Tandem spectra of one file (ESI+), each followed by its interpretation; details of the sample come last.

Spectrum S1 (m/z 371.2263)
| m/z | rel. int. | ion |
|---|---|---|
| 89.0596 | 100 | C4H9O2+ from *CCOCCO |
| 133.0857 | 54 |  |
| 177.1119 | 11 | C8H17O4+ from *CCOCCOCCOCCO |
| 239.1491 | 11 | C10H23O6+ from *OCCOCCOCCOCCOCCO |
Best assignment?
[M+H]+ of C16H34O9, probably Octaethylene glycol, OCCOCCOCCOCCOCCOCCOCCOCCO. Class: Organooxygen compounds. (p = 0.90). Observed at 0.7 min.
Ranked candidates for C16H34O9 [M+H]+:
- Octaethylene glycol, OCCOCCOCCOCCOCCOCCOCCOCCO, p=90%
- not listed, p=10%

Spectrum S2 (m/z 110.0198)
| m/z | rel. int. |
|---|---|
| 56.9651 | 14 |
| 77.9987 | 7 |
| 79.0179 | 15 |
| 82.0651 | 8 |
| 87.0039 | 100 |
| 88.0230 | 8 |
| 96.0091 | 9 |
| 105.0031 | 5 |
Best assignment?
Likely magnesium adduct ion: MgC2H4N3O+. A better scan would help confirm this. (p = 0.89). Observed at 0.6 min.

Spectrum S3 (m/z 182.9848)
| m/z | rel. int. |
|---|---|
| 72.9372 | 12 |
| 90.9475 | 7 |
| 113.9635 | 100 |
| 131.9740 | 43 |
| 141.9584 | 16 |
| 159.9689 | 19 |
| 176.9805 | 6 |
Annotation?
Reads as inorganic or metal-containing ion. (p = 0.80). Observed at 0.6 min.

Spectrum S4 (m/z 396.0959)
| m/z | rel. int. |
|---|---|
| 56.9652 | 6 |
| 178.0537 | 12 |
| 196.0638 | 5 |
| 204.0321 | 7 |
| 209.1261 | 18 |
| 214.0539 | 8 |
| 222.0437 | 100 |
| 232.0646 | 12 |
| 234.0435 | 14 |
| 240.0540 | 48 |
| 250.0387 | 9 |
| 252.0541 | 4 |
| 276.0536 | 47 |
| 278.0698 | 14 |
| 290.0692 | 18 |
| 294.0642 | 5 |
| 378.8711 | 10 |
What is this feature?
Mass differences fit C6H10O5 to 234.0435. Formula candidates: C14H22NO10S+ (score 0.25, explains 85%). Observed at 0.7 min.

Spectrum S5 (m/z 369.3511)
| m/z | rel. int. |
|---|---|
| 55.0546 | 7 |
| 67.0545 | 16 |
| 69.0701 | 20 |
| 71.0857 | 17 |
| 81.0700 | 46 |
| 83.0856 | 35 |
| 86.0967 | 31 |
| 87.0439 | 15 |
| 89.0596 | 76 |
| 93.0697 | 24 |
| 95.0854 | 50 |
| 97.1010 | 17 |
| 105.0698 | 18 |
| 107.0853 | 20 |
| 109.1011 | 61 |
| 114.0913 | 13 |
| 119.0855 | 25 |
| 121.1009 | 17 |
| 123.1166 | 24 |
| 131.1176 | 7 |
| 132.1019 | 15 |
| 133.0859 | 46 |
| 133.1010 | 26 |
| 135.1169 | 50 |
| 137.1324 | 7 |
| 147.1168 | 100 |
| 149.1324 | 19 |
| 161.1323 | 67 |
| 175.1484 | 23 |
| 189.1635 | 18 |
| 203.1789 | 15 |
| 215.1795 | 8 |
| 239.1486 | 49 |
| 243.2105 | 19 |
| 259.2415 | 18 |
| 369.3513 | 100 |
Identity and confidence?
Fragments with one fitting formula: 161.1323 C12H17+, 149.1324 C11H17+, 147.1168 C11H15+, 137.1324 C10H17+, 135.1169 C10H15+, 132.1019 C6H14NO2+, 131.1176 C6H15N2O+, 123.1166 C9H15+, 121.1009 C9H13+, 119.0855 C9H11+, 114.0913 C6H12NO+, 109.1011 C8H13+, 107.0853 C8H11+, 105.0698 C8H9+, 97.1010 C7H13+, 95.0854 C7H11+, 93.0697 C7H9+, 89.0596 C4H9O2+, 87.0439 C4H7O2+, 86.0967 C5H12N+, 83.0856 C6H11+, 81.0700 C6H9+, 71.0857 C5H11+, 69.0701 C5H9+, 67.0545 C5H7+, 55.0546 C4H7+. Often a marker: 89.0596 (polyethylene glycol unit), 86.0967 (leucine or isoleucine immonium); isomers are possible. Observed at 0.7 min.

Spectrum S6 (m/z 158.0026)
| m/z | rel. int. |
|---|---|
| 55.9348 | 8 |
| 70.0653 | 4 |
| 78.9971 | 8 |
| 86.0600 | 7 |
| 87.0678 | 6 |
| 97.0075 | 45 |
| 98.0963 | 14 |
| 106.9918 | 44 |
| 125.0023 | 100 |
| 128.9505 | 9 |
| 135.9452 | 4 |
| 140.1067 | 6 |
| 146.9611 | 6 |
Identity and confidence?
Unassigned. Observed at 0.6 min.

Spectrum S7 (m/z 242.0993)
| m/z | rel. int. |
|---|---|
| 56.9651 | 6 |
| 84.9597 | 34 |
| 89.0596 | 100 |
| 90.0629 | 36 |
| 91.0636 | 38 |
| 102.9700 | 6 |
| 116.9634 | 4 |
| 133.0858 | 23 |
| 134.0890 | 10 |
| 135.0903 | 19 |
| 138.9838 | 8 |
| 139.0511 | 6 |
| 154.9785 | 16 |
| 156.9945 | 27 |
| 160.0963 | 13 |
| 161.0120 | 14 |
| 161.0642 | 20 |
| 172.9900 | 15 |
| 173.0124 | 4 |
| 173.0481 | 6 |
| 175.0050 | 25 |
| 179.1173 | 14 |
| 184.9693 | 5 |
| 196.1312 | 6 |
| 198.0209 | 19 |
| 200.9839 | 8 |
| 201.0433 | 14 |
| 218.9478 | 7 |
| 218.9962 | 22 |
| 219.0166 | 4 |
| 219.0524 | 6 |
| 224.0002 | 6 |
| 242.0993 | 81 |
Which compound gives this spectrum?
Ion formula probably C9H17NNaO5+. A better scan would help confirm this. Observed at 0.7 min.

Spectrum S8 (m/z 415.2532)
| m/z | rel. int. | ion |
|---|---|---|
| 87.0440 | 6 | C4H7O2+ |
| 89.0596 | 100 | C4H9O2+ |
| 133.0857 | 61 |  |
| 177.1117 | 11 | C8H17O4+ |
| 368.8825 | 9 |  |
| 378.8708 | 18 |  |
| 396.8805 | 7 |  |
| 398.1058 | 7 |  |
Annotation?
[M+H]+ of C18H38O10; probably Nonaethylene glycol, OCCOCCOCCOCCOCCOCCOCCOCCOCCO or a near isomer. Class: Organooxygen compounds. (p = 0.78). Observed at 0.7 min.
Ranked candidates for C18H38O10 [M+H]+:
- Nonaethylene glycol, OCCOCCOCCOCCOCCOCCOCCOCCOCCO, p=42%
- not listed, p=58%

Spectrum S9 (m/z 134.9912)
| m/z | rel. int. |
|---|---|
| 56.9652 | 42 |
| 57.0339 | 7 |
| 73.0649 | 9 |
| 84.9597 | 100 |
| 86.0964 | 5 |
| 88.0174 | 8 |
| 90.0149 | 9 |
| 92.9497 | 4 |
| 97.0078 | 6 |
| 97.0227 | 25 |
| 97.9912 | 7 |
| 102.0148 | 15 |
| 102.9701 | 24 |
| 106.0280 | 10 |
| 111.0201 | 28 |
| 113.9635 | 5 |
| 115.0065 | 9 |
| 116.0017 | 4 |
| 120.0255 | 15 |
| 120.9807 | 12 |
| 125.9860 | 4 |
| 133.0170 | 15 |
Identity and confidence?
Reads as inorganic or metal-containing ion. A better scan would help confirm this. (p = 0.78). Observed at 0.7 min.

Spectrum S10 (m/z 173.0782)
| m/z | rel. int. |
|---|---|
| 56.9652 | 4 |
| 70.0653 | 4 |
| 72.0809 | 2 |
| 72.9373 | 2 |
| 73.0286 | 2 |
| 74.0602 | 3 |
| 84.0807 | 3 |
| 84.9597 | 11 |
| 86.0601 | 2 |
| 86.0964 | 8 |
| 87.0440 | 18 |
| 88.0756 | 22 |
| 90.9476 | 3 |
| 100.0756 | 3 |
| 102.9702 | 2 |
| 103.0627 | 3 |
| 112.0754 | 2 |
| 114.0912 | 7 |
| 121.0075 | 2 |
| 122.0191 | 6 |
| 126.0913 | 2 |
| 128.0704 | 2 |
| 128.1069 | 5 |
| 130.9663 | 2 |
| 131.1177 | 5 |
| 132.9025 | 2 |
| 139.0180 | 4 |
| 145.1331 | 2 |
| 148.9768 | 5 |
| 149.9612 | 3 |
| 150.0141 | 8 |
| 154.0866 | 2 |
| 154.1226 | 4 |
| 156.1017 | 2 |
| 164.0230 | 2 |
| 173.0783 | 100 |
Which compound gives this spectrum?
The ion at 87.0440 would be the monomer if this is a proton-bound dimer. Fragments with one fitting formula: 128.0704 C6H10NO2+, 100.0756 C5H10NO+, 70.0653 C4H8N+. Often a marker: 70.0653 (proline immonium); isomers are possible. Observed at 0.7 min.

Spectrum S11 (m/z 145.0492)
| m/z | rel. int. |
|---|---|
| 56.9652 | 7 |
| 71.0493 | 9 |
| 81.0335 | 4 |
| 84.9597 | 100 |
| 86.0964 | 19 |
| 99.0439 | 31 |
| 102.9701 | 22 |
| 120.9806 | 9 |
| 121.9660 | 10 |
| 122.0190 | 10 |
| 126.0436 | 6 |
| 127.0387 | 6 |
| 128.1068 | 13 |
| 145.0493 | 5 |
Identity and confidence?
Mass differences fit CH2O2 to 99.0439. Fragments with one fitting formula: 127.0387 C6H7O3+, 99.0439 C5H7O2+, 71.0493 C4H7O+. Observed at 0.7 min.

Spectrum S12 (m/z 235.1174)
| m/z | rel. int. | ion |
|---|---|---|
| 56.9651 | 11 |  |
| 59.0495 | 14 | C3H7O+ |
| 70.0654 | 5 |  |
| 72.0810 | 10 |  |
| 84.9597 | 18 |  |
| 86.0601 | 13 |  |
| 87.0440 | 56 | C4H7O2+ |
| 89.0596 | 45 | C4H9O2+ |
| 103.0388 | 100 | C4H7O3+ |
| 103.0751 | 8 | C5H11O2+ |
| 119.0014 | 9 |  |
| 121.0858 | 13 | C5H13O3+ |
| 131.0701 | 15 | C6H11O3+ |
| 133.0858 | 16 |  |
| 147.0650 | 4 | C6H11O4+ |
| 148.1116 | 9 |  |
| 163.0276 | 26 |  |
| 181.0378 | 4 |  |
| 184.9689 | 7 |  |
| 189.0441 | 18 |  |
| 198.1127 | 5 |  |
| 207.0157 | 4 |  |
| 207.0542 | 36 |  |
| 211.9261 | 8 |  |
| 212.9638 | 20 |  |
What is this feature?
Ion formula probably C10H19O6+. (p = 0.81). Observed at 0.6 min.
Ranked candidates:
- O=C1COCCOCCOCCOCCO1 as [M+H]+ (in silico), p=11%
- O=C(CO)OCCOCCOCCOCCO as [M+H-H2O]+, p=3%
- not listed, p=86%

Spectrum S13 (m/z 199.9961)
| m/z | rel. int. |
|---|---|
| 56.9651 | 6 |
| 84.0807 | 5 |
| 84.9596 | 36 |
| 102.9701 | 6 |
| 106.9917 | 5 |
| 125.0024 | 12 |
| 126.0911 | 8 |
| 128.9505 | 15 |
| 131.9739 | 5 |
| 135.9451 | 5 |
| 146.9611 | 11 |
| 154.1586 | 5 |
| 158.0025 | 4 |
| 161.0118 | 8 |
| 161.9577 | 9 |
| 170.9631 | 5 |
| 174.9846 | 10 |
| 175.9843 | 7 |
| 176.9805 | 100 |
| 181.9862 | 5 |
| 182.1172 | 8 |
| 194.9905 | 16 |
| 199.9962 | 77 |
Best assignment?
Reads as inorganic or metal-containing ion. (p = 0.80). Observed at 0.6 min.

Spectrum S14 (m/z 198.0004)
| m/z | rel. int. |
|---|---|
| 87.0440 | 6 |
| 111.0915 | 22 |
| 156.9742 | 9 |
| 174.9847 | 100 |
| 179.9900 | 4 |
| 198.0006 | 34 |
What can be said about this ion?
Reads as inorganic or metal-containing ion. A better scan would help confirm this. (p = 0.78). Observed at 0.7 min.

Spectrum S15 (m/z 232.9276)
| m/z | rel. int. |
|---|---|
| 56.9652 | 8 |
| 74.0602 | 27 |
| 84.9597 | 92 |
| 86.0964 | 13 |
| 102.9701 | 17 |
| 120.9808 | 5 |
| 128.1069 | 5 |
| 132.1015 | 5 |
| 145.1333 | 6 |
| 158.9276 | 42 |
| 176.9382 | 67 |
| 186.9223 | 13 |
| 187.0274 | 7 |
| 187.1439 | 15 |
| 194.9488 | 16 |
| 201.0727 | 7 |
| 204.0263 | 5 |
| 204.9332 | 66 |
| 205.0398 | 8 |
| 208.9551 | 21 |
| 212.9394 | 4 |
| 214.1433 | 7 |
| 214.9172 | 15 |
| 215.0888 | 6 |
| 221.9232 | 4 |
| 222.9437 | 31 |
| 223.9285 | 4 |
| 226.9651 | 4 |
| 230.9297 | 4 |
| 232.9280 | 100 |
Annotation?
Reads as inorganic or metal-containing ion. (p = 0.80). Observed at 0.7 min.

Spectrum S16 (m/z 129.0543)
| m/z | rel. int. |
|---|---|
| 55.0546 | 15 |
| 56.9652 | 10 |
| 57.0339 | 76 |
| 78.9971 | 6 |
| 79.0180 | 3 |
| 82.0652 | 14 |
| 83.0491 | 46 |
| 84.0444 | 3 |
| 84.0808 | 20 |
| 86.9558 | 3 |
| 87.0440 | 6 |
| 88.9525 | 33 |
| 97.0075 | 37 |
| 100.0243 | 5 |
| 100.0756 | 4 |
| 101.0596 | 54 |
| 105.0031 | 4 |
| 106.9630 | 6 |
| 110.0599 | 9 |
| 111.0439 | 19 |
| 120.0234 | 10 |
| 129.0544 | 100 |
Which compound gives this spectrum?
Mass differences fit H2O to 111.0439, CO to 101.0596, CH2O2 to 83.0491, C2H2O3 to 55.0546. Fragments with one fitting formula: 111.0439 C6H7O2+, 101.0596 C5H9O2+, 87.0440 C4H7O2+, 83.0491 C5H7O+, 57.0339 C3H5O+, 55.0546 C4H7+. Observed at 0.6 min.

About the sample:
Species: Homo sapiens
Mass spectrometer: Q Exactive
Study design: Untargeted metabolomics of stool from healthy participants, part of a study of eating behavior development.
Clinical group: healthy
Method: C18 RP-UHPLC, Q Exactive, positive mode
Extract: ethanol-water (9:1)
Material: stool
Project: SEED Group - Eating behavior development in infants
